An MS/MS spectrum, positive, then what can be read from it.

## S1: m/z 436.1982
105.070:7[C8H9+] 109.101:4[C8H13+] 113.099:6 119.086:5[C9H11+] 133.065:10[C9H9O+] 141.018:7 161.134:5[C12H17+] 259.129:4 260.166:100[C16H22NO2+] 261.169:19 433.353:4
Interpretation: Ion formula probably C22H30NO8+. Retention time: 4.0 min.

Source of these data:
Species: Homo sapiens
Mass spectrometer: maXis
Preparation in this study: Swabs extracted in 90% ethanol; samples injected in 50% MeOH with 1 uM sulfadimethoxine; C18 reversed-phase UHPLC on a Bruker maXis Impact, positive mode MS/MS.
Sample: material: urine; clinical group: pregnant; treatment: after probiotic supplement; method: C18 RP-UHPLC, positive, Bruker maXis Impact
Project: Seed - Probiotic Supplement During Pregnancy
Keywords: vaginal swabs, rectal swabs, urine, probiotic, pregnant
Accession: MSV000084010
